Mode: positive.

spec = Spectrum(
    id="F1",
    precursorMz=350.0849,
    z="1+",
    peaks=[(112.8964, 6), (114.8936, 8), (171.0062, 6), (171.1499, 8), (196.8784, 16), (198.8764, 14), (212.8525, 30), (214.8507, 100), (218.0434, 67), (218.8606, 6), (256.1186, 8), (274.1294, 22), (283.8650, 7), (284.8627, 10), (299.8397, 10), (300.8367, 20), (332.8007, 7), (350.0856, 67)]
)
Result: Ion formula probably C11H21KNO9+. This ion alone may not settle the call. Much of the strong signal is not assigned to this ion. Elutes at 1.4 min.

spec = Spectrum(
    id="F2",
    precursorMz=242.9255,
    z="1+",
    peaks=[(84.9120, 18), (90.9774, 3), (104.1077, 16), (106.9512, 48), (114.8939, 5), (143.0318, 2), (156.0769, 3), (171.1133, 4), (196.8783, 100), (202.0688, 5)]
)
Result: Reads as inorganic or metal-containing ion. Elutes at 1.4 min.

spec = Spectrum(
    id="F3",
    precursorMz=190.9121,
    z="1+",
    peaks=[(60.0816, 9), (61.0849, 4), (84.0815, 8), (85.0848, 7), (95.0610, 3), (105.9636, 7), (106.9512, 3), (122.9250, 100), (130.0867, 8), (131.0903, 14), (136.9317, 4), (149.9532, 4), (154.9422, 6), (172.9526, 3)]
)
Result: Likely salt cluster ion: C2H2O4NaK2+. Elutes at 1.4 min.

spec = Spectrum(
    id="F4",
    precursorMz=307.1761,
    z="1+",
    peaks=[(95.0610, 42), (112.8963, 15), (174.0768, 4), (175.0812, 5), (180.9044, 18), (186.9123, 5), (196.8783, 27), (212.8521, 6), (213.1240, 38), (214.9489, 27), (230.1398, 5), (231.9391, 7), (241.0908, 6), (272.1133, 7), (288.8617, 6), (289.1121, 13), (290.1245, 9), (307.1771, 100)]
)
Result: Ion formula probably C15H23N4O3+. Elutes at 1.4 min.

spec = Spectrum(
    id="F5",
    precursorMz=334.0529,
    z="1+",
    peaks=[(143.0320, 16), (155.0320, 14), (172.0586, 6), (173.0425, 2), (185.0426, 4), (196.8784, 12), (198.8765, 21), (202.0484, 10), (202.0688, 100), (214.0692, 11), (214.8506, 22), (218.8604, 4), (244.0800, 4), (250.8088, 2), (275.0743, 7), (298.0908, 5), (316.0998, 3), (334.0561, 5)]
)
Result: Composition C10H17KNO9+; not identified further. This ion alone may not settle the call. Elutes at 1.4 min.

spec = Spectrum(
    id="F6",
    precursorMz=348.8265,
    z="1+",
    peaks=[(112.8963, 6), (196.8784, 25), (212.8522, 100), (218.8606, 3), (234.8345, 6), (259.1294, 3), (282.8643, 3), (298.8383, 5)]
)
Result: Reads as inorganic or metal-containing ion. Elutes at 1.4 min.

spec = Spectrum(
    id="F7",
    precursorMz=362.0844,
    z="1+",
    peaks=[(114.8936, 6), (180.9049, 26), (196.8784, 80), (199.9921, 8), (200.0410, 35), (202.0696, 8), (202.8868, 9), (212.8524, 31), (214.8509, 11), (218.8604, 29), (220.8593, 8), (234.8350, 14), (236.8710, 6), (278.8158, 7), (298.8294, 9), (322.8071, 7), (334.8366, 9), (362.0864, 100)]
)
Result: Composition C12H21KNO9+; not identified further. This ion alone may not settle the call. Elutes at 1.4 min.

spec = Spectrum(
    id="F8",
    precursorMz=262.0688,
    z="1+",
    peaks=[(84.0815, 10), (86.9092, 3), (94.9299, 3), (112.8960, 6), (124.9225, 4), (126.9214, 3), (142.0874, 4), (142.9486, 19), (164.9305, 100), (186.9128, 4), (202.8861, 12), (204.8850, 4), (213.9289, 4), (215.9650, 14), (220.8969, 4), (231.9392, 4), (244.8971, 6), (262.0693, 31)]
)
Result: Ion formula probably C8H17KNO6+. This ion alone may not settle the call. Much of the strong signal is not assigned to this ion. Elutes at 1.4 min.

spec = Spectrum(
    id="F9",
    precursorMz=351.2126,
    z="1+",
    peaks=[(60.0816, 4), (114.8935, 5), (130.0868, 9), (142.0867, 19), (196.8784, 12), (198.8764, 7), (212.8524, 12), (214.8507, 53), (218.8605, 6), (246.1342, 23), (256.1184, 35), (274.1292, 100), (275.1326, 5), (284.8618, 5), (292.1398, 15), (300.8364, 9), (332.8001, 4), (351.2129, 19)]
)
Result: Mass differences fit C3H9N to 292.1398. By mass alone: 142.0867 C7H12NO2+, 130.0868 C6H12NO2+. Elutes at 1.4 min.

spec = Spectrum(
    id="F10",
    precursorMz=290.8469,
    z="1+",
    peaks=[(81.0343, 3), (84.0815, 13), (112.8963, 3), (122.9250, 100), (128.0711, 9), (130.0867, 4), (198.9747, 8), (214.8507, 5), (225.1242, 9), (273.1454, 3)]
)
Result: By mass alone: 84.0815 C5H10N+. Elutes at 1.4 min.

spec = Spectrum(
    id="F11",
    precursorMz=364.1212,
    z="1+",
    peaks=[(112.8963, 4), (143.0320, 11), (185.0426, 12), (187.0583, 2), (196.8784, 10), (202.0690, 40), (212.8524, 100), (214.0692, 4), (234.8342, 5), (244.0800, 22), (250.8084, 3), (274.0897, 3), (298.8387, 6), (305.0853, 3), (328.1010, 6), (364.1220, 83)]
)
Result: Composition C12H23NNaO10+; not identified further. This ion alone may not settle the call. Elutes at 1.4 min.

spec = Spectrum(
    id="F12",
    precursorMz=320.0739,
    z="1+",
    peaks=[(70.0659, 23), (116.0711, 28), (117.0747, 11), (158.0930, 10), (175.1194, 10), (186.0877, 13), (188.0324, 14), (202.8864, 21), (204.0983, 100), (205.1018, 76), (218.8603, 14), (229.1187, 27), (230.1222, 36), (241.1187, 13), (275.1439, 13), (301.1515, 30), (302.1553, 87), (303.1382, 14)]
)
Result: Ion formula probably C10H19KNO8+. This ion alone may not settle the call. Elutes at 1.4 min.

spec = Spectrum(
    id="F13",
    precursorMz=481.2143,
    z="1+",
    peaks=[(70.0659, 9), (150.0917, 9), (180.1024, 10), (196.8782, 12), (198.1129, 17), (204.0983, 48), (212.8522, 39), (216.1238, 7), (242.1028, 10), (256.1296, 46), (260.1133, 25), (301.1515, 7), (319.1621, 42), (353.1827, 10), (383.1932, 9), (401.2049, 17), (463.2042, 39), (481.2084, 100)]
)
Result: Mass differences fit C6H10O5 to 319.1621, C6H12O6 to 301.1515. Ranked ion formulas (unconfirmed): C18H33N4O11+ (score 0.55, explains 85%). The first would be C18H32N4O11 as [M+H]+. Under C18H33N4O11+: fragments: 463.2042 C18H31N4O10+, 319.1621 C12H23N4O6+, 260.1133 C11H18NO6+, 256.1296 C11H18N3O4+, 242.1028 C11H16NO5+, 216.1238 C10H18NO4+, 204.0983 C7H14N3O4+, 198.1129 C10H16NO3+, 180.1024 C10H14NO2+, 150.0917 C9H12NO+, 70.0659 C4H8N+. Elutes at 1.4 min.

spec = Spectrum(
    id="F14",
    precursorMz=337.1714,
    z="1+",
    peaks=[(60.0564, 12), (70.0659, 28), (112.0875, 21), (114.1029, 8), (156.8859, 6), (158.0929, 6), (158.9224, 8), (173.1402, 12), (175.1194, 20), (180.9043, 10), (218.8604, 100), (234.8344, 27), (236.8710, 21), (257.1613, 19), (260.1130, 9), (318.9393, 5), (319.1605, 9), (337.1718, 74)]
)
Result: Ion formula probably C12H25N4O7+. Elutes at 1.4 min.

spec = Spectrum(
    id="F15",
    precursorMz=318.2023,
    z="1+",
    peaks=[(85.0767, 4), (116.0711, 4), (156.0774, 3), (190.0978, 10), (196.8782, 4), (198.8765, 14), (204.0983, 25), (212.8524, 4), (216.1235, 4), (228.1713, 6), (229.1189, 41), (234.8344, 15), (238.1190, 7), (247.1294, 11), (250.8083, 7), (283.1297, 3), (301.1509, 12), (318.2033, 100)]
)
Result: By mass alone: 156.0774 C6H10N3O2+, 116.0711 C5H10NO2+, 85.0767 C4H9N2+. Elutes at 1.4 min.

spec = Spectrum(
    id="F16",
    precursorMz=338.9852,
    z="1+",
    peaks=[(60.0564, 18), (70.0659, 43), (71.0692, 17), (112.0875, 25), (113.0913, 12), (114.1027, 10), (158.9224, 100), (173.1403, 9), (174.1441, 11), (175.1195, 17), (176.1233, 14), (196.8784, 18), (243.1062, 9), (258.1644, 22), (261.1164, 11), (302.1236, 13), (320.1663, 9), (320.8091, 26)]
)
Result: Mass differences fit C6H12O6 to 158.9224. By mass alone: 114.1027 C5H12N3+, 112.0875 C5H10N3+, 70.0659 C4H8N+. Elutes at 1.4 min.

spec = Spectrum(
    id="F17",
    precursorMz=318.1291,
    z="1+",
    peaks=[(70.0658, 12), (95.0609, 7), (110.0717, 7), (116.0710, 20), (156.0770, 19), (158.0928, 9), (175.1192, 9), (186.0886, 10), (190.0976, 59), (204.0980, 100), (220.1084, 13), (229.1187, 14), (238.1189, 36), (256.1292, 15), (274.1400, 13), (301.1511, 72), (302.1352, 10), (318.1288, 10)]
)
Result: C12H20N3O7+; most likely C12H19N3O7 as [M+H]+. No structure assigned. Elutes at 1.4 min.
Peak assignments: m/z 70.0658 C4H8N+; m/z 95.0609 C5H7N2+; m/z 110.0717 C5H8N3+; m/z 116.0710 C5H10NO2+; m/z 156.0770 C6H10N3O2+ (loss of C6H10O5); m/z 158.0928 C6H12N3O2+ (loss of C6H8O5); m/z 186.0886 C7H12N3O3+ (loss of C5H8O4); m/z 190.0976 C10H12N3O+ (loss of C2H8O6); m/z 204.0980 C7H14N3O4+ (loss of C5H6O3); m/z 220.1084 C11H14N3O2+ (loss of CH6O5); m/z 229.1187 C10H17N2O4+ (loss of C2H3NO3); m/z 238.1189 C11H16N3O3+ (loss of CH4O4); m/z 274.1400 C11H20N3O5+ (loss of CO2); m/z 318.1288 precursor

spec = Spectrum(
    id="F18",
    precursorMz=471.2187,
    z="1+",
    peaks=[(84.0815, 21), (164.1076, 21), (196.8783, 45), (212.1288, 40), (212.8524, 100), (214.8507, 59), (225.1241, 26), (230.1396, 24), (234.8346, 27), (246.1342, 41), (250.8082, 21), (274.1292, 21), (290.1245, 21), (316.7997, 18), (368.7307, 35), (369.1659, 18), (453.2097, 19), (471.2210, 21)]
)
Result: Ion formula probably C18H35N2O12+. The call may need more than this one scan. Much of the strong signal is not assigned to this ion. Elutes at 1.4 min.

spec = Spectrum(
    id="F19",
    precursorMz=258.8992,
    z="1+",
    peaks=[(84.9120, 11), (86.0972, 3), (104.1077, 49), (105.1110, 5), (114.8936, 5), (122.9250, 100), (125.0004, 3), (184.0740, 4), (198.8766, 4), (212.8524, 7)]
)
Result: Likely salt cluster ion: C3H3O6Na2K2+. Elutes at 1.4 min.

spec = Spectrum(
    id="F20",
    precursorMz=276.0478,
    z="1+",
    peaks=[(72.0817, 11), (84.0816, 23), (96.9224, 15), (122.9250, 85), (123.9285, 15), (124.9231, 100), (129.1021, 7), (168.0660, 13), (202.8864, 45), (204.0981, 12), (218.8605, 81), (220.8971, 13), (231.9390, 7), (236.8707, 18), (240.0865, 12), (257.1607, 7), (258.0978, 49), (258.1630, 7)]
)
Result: Ion formula probably C8H15KNO7+. This ion alone may not settle the call. Much of the strong signal is not assigned to this ion. Elutes at 1.4 min.

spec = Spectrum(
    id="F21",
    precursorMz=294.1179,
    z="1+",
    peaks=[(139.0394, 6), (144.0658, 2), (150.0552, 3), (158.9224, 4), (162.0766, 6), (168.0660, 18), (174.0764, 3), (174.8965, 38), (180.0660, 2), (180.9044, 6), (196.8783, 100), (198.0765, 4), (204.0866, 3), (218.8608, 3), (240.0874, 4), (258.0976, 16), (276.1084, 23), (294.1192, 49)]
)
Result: C11H20NO8+; most likely C11H19NO8 as [M+H]+. No structure assigned. Much of the strong signal is not assigned to this ion. Elutes at 1.4 min.

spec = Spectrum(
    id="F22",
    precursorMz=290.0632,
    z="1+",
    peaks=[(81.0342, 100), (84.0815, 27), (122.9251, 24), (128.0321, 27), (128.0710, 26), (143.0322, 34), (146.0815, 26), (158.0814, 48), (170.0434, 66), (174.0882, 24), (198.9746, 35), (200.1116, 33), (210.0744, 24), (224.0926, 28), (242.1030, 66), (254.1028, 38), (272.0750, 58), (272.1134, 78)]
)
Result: Composition C9H17KNO7+; not identified further. This ion alone may not settle the call. Elutes at 1.4 min.

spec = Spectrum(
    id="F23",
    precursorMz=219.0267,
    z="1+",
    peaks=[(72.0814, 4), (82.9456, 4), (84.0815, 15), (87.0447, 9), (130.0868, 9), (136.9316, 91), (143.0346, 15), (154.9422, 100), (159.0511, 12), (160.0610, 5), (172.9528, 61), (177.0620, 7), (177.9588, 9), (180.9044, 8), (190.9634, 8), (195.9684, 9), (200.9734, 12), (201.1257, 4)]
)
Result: By mass alone: 143.0346 C6H7O4+. Elutes at 1.4 min.

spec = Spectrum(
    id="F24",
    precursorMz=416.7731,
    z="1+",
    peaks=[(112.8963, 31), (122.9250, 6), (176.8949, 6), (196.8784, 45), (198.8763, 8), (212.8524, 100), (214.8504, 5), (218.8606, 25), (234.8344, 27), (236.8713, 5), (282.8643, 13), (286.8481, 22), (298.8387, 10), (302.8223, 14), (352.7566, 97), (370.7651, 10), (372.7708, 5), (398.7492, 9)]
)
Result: Reads as inorganic or metal-containing ion. Elutes at 1.4 min.

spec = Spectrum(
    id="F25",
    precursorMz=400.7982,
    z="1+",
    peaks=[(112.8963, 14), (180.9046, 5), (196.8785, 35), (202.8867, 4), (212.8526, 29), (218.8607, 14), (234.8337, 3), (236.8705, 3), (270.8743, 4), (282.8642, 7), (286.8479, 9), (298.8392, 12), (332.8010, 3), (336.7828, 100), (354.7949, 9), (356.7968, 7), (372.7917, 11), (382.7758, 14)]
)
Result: Reads as inorganic or metal-containing ion. Elutes at 1.4 min.

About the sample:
Source given for the study: cereal vinegar sediment (food)
Acquired on: Q Exactive HF-X
Extract: 80% methanol
Method: positive mode, HSS T3, Q Exactive HF-X
Material: cereal vinegar sediment
Title: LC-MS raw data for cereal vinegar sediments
